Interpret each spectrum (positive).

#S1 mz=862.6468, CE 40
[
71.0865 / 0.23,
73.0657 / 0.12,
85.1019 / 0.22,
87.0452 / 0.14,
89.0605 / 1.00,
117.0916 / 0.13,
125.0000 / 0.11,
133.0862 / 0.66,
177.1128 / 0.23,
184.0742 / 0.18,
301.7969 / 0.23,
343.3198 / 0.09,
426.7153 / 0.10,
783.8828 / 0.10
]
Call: Main product ions: 133.0862 C6H13O3+, 89.0605 C4H9O2+. Tentatively CCCCCCCCCCCCCCCOCCOCCOCCOCCOCCOCCOCCOCCOCCOCCOCCOCCOCCOCCO or a related isomer (C43H88O15, [M+NH4]+). Class: Organooxygen compounds. (p = 0.52). Observed at 181 s.
Ranked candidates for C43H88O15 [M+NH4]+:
- CCCCCCCCCCCCCCCOCCOCCOCCOCCOCCOCCOCCOCCOCCOCCOCCOCCOCCOCCO: 52%
- not listed: 48%

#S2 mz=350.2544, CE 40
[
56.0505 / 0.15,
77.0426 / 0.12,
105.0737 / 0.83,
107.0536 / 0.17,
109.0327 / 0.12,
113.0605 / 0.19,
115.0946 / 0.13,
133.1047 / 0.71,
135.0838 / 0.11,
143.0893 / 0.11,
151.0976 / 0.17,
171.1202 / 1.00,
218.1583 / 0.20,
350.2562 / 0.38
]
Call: Small ions: 151.0976 C6H15O4+, 113.0605 C6H9O2+. Observed at 194 s.

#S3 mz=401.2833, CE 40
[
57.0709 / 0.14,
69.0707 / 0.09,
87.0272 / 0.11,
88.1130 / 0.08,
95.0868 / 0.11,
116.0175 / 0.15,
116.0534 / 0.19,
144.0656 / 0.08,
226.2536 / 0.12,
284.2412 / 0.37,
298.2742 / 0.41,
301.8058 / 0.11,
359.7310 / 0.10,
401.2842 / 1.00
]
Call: Small ions: 88.1130 C5H14N+, 69.0707 C5H9+. Observed at 184 s.

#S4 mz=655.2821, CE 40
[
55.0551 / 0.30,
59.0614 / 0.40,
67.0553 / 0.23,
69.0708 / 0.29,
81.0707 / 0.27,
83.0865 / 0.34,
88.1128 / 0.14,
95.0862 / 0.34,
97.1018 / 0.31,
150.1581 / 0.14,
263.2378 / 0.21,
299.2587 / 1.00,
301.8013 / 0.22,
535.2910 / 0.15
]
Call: Small ions: 97.1018 C7H13+, 95.0862 C7H11+, 83.0865 C6H11+. Observed at 203 s.

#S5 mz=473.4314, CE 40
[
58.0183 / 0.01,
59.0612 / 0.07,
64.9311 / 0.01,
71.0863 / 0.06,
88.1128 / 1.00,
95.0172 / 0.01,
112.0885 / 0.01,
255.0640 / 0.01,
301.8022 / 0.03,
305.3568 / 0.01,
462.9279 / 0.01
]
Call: Candidate ion formulas, none certain: C27H57N2O4+ (66% of fragment height). Assuming C27H57N2O4+: assigned ions: 88.1128 C5H14N+, 71.0863 C5H11+, 59.0612 C2H7N2+. Observed at 184 s.

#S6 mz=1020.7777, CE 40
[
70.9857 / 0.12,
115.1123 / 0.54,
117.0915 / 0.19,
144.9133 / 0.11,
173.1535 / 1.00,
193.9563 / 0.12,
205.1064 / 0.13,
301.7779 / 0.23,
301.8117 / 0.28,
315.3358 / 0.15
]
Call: Small ions: 117.0915 C6H13O2+, 115.1123 C7H15O+. Observed at 193 s.

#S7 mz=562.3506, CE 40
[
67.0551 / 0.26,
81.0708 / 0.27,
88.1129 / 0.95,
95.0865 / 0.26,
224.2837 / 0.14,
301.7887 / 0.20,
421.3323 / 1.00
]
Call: Fragment formulas: 421.3323 C26H45O4+, 88.1129 C5H14N+, 81.0708 C6H9+, 67.0551 C5H7+. Tentative composition C28H53NO8P+. (p = 0.65). Observed at 175 s.

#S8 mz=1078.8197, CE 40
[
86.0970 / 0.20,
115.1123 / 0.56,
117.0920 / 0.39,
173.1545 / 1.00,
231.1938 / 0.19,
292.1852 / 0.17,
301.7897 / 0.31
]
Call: Small ions: 173.1545 C10H21O2+, 117.0920 C6H13O2+, 115.1123 C7H15O+. Observed at 198 s.

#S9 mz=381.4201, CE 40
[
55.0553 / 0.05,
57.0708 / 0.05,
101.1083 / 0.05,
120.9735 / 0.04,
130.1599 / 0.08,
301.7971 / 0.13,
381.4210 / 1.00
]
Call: Likely formula C25H52N2 ([M+H]+, ion C25H53N2+). Class: Organonitrogen compounds. This scan alone may not settle the call. (p = 0.81). Observed at 189 s.

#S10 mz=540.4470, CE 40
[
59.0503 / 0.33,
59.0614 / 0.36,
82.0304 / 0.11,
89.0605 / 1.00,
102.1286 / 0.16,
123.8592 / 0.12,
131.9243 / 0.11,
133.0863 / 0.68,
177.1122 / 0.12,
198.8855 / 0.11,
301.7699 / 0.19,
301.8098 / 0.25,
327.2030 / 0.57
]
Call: Assigned ions: 327.2030 C14H31O8+, 59.0503 C3H7O+. Tentative composition C28H62NO8+. (p = 0.54). Observed at 198 s.
Ranked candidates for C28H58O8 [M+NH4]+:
- CCCCCCCCCCCCCCOCCOCCOCCOCCOCCOCCOCCO: 41%
- not listed: 59%

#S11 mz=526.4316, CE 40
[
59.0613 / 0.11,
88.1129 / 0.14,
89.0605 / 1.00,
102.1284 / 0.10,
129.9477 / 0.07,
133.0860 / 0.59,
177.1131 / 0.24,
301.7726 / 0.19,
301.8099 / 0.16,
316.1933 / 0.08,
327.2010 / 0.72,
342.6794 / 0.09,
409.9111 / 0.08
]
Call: Likely formula C27H56O8 ([M+NH4]+, ion C27H60NO8+). This scan alone may not settle the call. (p = 0.83). Observed at 197 s.
Ranked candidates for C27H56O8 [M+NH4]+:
- CCCCCCCCCCCCCOCCOCCOCCOCCOCCOCCOCCO: 21%
- CCCCCCCCCCCC(C)OCCOCCOCCOCCOCCOCCOCCO (in silico): 5%
- not listed: 74%

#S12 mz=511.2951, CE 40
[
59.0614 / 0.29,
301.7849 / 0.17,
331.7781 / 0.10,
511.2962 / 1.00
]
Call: Tentative composition C29H45NaO4P+. Another ion of the same compound would help confirm this. Observed at 201 s.

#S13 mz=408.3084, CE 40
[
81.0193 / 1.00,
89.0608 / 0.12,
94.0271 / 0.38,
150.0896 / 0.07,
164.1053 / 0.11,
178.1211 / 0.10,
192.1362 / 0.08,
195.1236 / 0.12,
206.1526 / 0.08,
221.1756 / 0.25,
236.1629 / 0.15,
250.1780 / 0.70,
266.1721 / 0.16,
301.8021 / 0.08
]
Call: Tentative composition C22H43NNaO4+. Another ion of the same compound would help confirm this. (p = 0.73). Observed at 185 s.

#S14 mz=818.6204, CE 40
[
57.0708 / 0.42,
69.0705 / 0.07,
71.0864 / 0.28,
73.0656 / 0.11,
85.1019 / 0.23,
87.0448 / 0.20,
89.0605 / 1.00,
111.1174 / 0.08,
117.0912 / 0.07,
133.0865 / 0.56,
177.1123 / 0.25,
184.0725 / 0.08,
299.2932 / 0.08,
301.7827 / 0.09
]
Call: Assigned ions: 133.0865 C6H13O3+, 89.0605 C4H9O2+, 71.0864 C5H11+, 57.0708 C4H9+. Tentatively CCCCCCCCCCCCCCCOCCOCCOCCOCCOCCOCCOCCOCCOCCOCCOCCOCCOCCO or a related isomer (C41H84O14, [M+NH4]+). (p = 0.51). Observed at 182 s.
Ranked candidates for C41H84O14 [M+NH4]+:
- CCCCCCCCCCCCCCCOCCOCCOCCOCCOCCOCCOCCOCCOCCOCCOCCOCCOCCO: 51%
- not listed: 49%

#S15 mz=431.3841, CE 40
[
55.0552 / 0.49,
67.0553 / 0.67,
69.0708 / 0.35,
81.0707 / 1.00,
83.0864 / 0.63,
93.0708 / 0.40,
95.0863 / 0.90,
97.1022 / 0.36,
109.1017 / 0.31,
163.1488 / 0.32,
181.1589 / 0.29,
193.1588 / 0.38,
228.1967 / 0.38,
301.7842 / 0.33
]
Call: Small ions: 95.0863 C7H11+, 83.0864 C6H11+, 81.0707 C6H9+. Observed at 185 s.

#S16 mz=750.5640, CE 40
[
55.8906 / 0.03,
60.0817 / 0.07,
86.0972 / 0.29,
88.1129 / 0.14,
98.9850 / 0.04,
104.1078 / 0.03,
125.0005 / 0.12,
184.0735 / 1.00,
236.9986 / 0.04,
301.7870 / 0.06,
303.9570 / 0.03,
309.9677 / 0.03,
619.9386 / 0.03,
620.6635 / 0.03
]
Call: Ion formula C40H81NO9P+; adduct and structure open. Class: Glycerophospholipids. (p = 1.00). Observed at 183 s.

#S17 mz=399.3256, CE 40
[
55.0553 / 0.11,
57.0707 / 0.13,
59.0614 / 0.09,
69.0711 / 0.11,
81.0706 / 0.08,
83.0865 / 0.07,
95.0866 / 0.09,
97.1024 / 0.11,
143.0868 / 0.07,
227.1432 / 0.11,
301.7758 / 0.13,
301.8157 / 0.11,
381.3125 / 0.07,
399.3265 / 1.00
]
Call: Peaks explained: 97.1024 C7H13+, 69.0711 C5H9+, 57.0707 C4H9+. Tentative composition C27H43O2+. (p = 0.74). Observed at 195 s.

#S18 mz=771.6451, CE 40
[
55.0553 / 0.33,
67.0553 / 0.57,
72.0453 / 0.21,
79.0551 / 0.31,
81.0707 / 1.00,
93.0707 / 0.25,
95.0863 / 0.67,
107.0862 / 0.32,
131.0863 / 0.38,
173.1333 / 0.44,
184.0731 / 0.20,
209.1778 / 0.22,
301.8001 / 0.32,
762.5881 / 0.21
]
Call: Small ions: 173.1333 C13H17+, 95.0863 C7H11+, 81.0707 C6H9+. Observed at 178 s.

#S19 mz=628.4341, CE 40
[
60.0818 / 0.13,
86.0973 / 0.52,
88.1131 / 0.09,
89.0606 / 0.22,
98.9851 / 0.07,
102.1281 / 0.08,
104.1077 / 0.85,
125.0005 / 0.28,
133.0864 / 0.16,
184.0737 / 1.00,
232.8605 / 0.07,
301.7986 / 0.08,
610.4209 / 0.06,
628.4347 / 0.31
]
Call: Main product ions: 184.0737 C5H15NO4P+, 104.1077 C5H14NO+, 86.0973 C5H12N+. Tentatively the lipid LPC 26:4 (C34H62NO7P, [M+H]+). (p = 0.59). Observed at 190 s.

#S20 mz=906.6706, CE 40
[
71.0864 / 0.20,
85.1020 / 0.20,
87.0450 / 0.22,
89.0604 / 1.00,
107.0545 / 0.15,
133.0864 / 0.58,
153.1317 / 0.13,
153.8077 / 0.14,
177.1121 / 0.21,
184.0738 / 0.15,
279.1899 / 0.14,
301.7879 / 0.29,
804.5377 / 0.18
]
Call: Peaks explained: 133.0864 C6H13O3+, 89.0604 C4H9O2+, 87.0450 C4H7O2+, 85.1020 C6H13+. Likely formula C45H92O16 ([M+NH4]+, ion C45H96NO16+). (p = 0.76). Observed at 182 s.
Ranked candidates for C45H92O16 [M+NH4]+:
- CCCCCCCCCCCCCCCOCCOCCOCCOCCOCCOCCOCCOCCOCCOCCOCCOCCOCCOCCOCCO: 48%
- not listed: 52%

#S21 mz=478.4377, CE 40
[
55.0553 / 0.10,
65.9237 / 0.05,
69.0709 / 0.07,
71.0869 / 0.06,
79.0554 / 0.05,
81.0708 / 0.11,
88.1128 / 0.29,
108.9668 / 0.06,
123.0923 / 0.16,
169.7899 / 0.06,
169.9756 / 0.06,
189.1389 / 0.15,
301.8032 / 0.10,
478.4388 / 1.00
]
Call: Small ions: 123.0923 C7H11N2+, 88.1128 C5H14N+, 81.0708 C6H9+. Observed at 180 s.

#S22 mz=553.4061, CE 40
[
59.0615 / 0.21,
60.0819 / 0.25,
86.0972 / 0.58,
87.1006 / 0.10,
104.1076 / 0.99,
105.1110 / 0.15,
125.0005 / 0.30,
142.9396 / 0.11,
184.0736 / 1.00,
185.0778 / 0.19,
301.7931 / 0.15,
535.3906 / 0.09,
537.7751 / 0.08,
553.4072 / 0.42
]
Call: Likely the lipid PC O-20:0 (C28H58NO7P, [M+H]+). What was isolated is the M+1 isotope of that ion. (p = 0.78). Observed at 188 s.

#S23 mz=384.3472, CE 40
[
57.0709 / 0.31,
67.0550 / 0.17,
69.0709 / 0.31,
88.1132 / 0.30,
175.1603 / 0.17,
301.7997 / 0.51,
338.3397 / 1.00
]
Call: Fragments: 88.1132 C5H14N+, 69.0709 C5H9+, 67.0550 C5H7+, 57.0709 C4H9+. Ion formula C23H46NO3+; adduct and structure open. Observed at 196 s.

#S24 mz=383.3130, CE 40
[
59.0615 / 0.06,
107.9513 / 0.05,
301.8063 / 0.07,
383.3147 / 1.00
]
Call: Ion formula C21H44NaO4+; adduct and structure open. Another ion of the same compound would help confirm this. Observed at 193 s.

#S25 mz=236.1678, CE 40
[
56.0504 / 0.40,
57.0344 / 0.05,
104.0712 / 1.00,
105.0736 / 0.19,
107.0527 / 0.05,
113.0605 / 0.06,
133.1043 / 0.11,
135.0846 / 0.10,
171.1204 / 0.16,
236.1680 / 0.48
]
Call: Small ions: 104.0712 C4H10NO2+. Observed at 199 s.

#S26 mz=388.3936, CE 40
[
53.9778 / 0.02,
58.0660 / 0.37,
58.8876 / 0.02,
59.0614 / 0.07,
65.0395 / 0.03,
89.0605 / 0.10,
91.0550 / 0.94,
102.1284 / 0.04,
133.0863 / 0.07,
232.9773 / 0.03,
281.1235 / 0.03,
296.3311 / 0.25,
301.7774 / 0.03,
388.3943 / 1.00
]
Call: [M]+ of C27H50N: N-Benzyldimethylstearyl ammonium, CCCCCCCCCCCCCCCCCC[N+](C)(C)Cc1ccccc1, or an isomer much like it. This scan alone may not settle the call. (p = 0.90). Observed at 183 s.
Ranked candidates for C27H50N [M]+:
- N-Benzyldimethylstearyl ammonium, CCCCCCCCCCCCCCCCCC[N+](C)(C)Cc1ccccc1: 90%
- not listed: 10%

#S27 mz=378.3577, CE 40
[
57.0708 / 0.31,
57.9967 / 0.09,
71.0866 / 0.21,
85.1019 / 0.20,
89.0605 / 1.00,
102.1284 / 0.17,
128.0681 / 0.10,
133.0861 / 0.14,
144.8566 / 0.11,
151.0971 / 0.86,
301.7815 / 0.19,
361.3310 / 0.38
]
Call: Fragment formulas: 151.0971 C6H15O4+, 57.0708 C4H9+. Tentatively 2-[2-(2-pentadecoxyethoxy)ethoxy]ethanol, CCCCCCCCCCCCCCCOCCOCCOCCO or a related isomer (C21H44O4, [M+NH4]+). Class: Organooxygen compounds. (p = 0.62). Observed at 192 s.
Ranked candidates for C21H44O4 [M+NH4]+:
- 2-[2-(2-pentadecoxyethoxy)ethoxy]ethanol, CCCCCCCCCCCCCCCOCCOCCOCCO: 62%
- not listed: 38%

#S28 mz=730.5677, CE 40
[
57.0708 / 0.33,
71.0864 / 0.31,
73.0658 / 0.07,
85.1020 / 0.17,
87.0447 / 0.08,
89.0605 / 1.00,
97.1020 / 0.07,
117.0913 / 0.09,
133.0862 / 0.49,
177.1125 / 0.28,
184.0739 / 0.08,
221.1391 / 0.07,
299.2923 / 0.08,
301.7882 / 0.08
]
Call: Assigned ions: 133.0862 C6H13O3+, 89.0605 C4H9O2+, 71.0864 C5H11+, 57.0708 C4H9+. Tentative composition C37H80NO12+. (p = 0.58). Observed at 184 s.
Ranked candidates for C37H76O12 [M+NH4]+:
- CCCCCCCCCCCCCCCOCCOCCOCCOCCOCCOCCOCCOCCOCCOCCOCCO: 50%
- not listed: 50%

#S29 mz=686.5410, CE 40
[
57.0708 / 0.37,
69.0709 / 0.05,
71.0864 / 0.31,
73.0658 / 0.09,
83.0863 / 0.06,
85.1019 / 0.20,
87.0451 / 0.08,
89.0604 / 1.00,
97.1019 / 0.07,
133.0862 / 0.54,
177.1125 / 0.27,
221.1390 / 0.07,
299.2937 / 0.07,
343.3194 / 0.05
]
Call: Assigned ions: 177.1125 C8H17O4+, 133.0862 C6H13O3+, 89.0604 C4H9O2+, 85.1019 C6H13+, 71.0864 C5H11+, 57.0708 C4H9+. Tentatively CCCCCCCCCCCCCCCOCCOCCOCCOCCOCCOCCOCCOCCOCCOCCO or a related isomer (C35H72O11, [M+NH4]+). Class: Organooxygen compounds. (p = 0.52). Observed at 186 s.
Ranked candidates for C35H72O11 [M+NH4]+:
- CCCCCCCCCCCCCCCOCCOCCOCCOCCOCCOCCOCCOCCOCCOCCO: 40%
- not listed: 60%

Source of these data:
Organism: Homo sapiens
Mass spectrometer: Thermo Q Exactive HF hybrid Orbitrap
Sample metadata: treatment: mock infection (DMEM only); material: A549 cells; strain: A549; time: 4 days
Project: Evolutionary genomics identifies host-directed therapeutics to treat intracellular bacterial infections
